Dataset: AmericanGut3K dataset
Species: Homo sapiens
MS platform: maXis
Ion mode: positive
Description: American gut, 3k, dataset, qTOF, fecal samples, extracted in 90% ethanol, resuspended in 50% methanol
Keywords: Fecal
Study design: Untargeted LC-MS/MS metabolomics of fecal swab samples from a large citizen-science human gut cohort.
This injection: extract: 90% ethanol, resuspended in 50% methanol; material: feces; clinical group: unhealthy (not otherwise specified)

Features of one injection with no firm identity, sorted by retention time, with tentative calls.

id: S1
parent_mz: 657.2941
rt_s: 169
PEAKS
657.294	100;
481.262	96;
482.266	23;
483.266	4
C26H50NaO17+; most likely C26H50O17 as [M+Na]+. No structure assigned.
Candidates for C26H50O17 [M+Na]+, with the chance of each: O=C(O)C1OC(OCCOCCOCCOCCOCCOCCOCCOCCOCCOCCO)C(O)C(O)C1O (in silico) (15%); none of these (85%)

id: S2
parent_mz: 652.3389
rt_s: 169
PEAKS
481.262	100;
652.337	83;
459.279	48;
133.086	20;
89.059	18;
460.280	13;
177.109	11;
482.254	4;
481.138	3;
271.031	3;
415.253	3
Ion formula probably C26H54NO17+. This ion alone may not settle the call.

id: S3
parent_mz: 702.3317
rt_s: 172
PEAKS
702.329	100 precursor;
86.097	26 C5H12N+;
571.274	25;
132.065	21 C5H10NO3+;
258.146	17 C12H16N7+;
543.273	10;
286.138	9 C10H18N6O4+•;
430.194	9;
572.278	9;
429.236	8;
240.136	8;
458.191	8;
241.118	6;
507.254	6
C29H48N7O13+; most likely C29H47N7O13 as [M+H]+. No structure assigned.

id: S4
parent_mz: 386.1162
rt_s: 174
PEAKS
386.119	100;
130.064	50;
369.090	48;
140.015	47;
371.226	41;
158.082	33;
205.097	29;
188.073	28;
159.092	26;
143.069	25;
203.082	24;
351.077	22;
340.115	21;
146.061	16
Losses from the precursor: NH3 to 369.090, H2O + NH3 to 351.077. By mass alone: 159.092 C10H11N2+, 143.069 C7H11O3+. Possible markers: 159.092 (tryptophan immonium).

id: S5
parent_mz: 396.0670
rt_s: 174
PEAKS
396.068	100 precursor;
182.063	81 C9H12NOS+;
316.112	62 C16H18N3O2S+ (loss of SO3);
120.081	38 C8H10N+;
394.213	18;
150.092	16 C9H12NO+;
317.112	16;
135.053	15;
393.215	14;
183.067	12;
226.194	11;
249.125	10;
151.100	7;
265.152	7
C16H18N3O5S2+; most likely C16H17N3O5S2 as [M+H]+. No structure assigned. This scan alone may not settle the call.
Candidates for C16H17N3O5S2 [M+H]+, with the chance of each: COc1c(C)cnc(CSc2nc3ccc(OS(=O)(=O)O)cc3[nH]2)c1C (in silico) (16%); none of these (84%)

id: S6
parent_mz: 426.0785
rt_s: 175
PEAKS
346.121	100 C17H20N3O3S+ (loss of SO3);
426.078	99 precursor;
182.062	43 C9H12NOS+;
150.093	31;
151.099	23 C9H13NO+•;
347.117	16;
313.148	12;
165.064	12;
229.157	11 C14H19N3+•;
120.081	11 C8H10N+;
312.133	9 C17H18N3O3+;
168.102	9 C9H14NO2+;
383.091	6;
313.973	6
C17H20N3O6S2+; most likely C17H19N3O6S2 as [M+H]+. No structure assigned.

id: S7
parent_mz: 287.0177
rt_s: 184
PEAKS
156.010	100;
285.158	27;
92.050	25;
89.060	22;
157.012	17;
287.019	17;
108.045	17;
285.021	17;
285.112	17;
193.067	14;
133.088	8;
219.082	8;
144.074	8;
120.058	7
Ion formula probably C10H10ClN4O2S+. What was isolated is the M+2 isotope of that ion.

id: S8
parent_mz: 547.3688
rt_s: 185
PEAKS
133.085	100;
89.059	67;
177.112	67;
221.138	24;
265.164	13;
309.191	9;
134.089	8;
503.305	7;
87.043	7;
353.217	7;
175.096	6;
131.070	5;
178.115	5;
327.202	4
By mass alone: 133.085 C6H13O3+, 131.070 C6H11O3+, 89.059 C4H9O2+, 87.043 C4H7O2+. Possible markers: 133.085 (polyethylene glycol unit), 89.059 (polyethylene glycol unit).

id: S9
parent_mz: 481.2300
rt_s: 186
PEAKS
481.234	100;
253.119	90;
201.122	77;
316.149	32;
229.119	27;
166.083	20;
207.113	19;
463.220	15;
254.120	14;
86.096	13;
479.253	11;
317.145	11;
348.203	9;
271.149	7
Losses from the precursor: H2O to 463.220.

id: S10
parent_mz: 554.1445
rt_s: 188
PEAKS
554.143	100 precursor;
360.100	58 C17H18N3O4S+;
281.115	39;
296.140	32;
378.112	31 C17H20N3O5S+;
280.107	23 C16H14N3O2+;
297.141	13;
282.118	13;
149.072	9;
266.093	9;
166.087	8;
361.102	7;
379.120	6 C19H23O6S+;
314.152	5
C23H28N3O11S+; most likely C23H27N3O11S as [M+H]+. No structure assigned.

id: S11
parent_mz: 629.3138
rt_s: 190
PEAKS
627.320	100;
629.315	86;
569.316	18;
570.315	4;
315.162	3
Ion formula probably C26H54KO14+. This ion alone may not settle the call.

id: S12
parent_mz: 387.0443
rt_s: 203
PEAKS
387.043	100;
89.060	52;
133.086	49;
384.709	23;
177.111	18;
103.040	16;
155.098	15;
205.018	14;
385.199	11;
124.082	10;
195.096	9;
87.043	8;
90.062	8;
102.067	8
The ion is C16H16N2NaO4S2+. This ion alone may not settle the call.

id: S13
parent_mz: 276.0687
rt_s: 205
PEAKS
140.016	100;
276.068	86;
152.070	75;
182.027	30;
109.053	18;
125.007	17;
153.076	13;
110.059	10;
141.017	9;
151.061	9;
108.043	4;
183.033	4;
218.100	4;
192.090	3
By mass alone: 153.076 C6H9N4O+, 152.070 C8H10NO2+, 151.061 C6H7N4O+.

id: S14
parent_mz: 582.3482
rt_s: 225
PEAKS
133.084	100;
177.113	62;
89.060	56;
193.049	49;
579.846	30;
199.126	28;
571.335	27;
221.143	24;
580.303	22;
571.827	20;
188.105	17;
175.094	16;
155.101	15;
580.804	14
Ion formula probably C27H52NO12+. This ion alone may not settle the call.

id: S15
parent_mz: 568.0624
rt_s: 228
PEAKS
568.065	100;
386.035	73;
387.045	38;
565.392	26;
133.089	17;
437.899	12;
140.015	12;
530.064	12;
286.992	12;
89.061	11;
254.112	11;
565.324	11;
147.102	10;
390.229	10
No annotation.

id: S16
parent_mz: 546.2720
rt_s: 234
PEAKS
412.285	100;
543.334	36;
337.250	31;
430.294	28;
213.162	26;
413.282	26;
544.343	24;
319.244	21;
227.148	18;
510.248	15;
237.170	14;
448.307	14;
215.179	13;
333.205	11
Ion formula probably C26H44NO9S+.

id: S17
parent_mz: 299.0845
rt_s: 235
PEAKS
140.017	100 C6H6NOS+;
182.026	31 C8H8NO2S+;
297.171	30;
299.084	25 precursor;
241.144	14;
117.056	10;
183.030	7;
141.015	6;
85.028	6 C4H5O2+;
118.063	5;
283.169	5;
142.021	4;
203.160	4;
239.895	4
C16H15N2O2S+; most likely C16H14N2O2S as [M+H]+. No structure assigned. This scan alone may not settle the call.
Candidates for C16H14N2O2S [M+H]+, with the chance of each: CC(=O)Nc1ccc(O)c(Sc2c[nH]c3ccccc23)c1 (in silico) (15%); none of these (85%)

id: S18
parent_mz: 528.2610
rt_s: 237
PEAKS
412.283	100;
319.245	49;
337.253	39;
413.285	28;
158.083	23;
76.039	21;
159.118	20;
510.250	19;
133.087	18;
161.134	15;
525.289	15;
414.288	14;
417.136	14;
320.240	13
Ion formula probably C26H42NO8S+. This scan alone may not settle the call.

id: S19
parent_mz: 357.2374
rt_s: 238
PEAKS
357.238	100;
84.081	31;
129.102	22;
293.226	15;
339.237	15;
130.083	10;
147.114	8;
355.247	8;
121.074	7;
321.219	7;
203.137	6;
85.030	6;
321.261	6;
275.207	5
Ion formula probably C18H33N2O5+. This scan alone may not settle the call.

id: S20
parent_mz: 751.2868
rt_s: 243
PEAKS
440.225	100;
751.285	66 precursor;
250.104	50;
441.225	43;
466.207	36;
292.150	25;
380.159	20 C15H25FN2O8+•;
442.241	16;
276.113	14 C19H16O2+•;
467.203	13 C19H32FN2O10+;
749.080	12;
571.975	11;
398.125	11;
441.140	11 C17H26FO12+
C39H44FN2O12+; most likely C39H43FN2O12 as [M+H]+. No structure assigned.
Candidates for C39H43FN2O12 [M+H]+, with the chance of each: CC(C)c1c(C(=O)Nc2ccc(OC3OC(C(=O)O)C(O)C(O)C3O)cc2)c(-c2ccccc2)c(-c2ccc(F)cc2)n1CCC(O)CC(O)CC(=O)O (in silico) (11%); CC(C)c1c(C(=O)Nc2ccccc2OC2OC(C(=O)O)C(O)C(O)C2O)c(-c2ccccc2)c(-c2ccc(F)cc2)n1CCC(O)CC(O)CC(=O)O (in silico) (3%); none of these (86%)

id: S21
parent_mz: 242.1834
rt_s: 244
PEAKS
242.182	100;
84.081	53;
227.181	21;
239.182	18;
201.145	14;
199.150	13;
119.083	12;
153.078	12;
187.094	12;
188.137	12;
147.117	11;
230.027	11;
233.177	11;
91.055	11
Unassigned.

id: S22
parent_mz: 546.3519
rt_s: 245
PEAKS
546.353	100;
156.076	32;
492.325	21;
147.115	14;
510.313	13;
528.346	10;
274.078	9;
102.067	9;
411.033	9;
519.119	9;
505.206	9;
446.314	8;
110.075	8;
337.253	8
Ion formula probably C30H48N3O6+. This scan alone may not settle the call.

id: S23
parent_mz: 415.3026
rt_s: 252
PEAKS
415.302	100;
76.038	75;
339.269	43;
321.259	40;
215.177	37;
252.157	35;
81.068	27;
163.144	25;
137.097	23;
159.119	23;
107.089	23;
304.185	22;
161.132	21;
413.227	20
By mass alone: 163.144 C7H19N2O2+, 161.132 C12H17+.

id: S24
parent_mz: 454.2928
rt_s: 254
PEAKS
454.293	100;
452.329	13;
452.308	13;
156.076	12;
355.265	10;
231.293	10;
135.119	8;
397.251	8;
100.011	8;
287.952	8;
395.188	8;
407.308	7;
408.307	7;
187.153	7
The ion is C26H41NNaO4+. This ion alone may not settle the call.

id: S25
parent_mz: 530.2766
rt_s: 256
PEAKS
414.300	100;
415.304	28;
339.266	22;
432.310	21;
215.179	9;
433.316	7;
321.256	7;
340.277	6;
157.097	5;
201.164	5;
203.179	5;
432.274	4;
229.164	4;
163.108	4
The ion is C26H44NO8S+.

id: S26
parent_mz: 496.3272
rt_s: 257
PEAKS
442.293	100 C24H42O7+•;
460.308	63;
461.307	34;
106.050	30 C3H8NO3+;
337.252	29 C24H33O+;
478.322	26;
209.132	21 C16H17+;
211.148	18 C16H19+;
443.297	18;
227.142	18 C16H19O+;
145.103	15;
338.251	14;
227.170	11;
171.117	10 C13H15+
C27H46NO7+; most likely C27H45NO7 as [M+H]+. No structure assigned. Class: Steroids and steroid derivatives.

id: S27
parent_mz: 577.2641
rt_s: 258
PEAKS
401.230	100 C24H33O5+;
454.293	23;
402.235	20;
177.112	20 C8H17O4+;
341.214	16;
124.080	15;
281.190	15 C20H25O+;
575.242	14;
574.246	14;
169.101	11 C13H13+;
476.278	11;
279.171	10;
89.060	10 C4H9O2+;
280.183	10
Ion formula probably C30H41O11+.

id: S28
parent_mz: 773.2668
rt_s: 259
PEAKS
597.238	100;
598.248	31;
138.087	20;
466.203	17 C21H33NNaO9+;
128.074	14;
467.202	13;
488.183	13;
736.420	13;
204.080	12 C15H10N+;
577.614	11;
769.361	11;
527.169	10;
308.160	10;
328.912	10
C39H43FN2NaO12+; most likely C39H43FN2O12 as [M+Na]+. No structure assigned. This ion alone may not settle the call.

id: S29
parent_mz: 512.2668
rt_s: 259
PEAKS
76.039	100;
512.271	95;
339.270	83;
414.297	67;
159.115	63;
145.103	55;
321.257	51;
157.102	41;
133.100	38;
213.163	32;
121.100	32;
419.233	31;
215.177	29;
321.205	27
By mass alone: 76.039 C2H6NO2+.
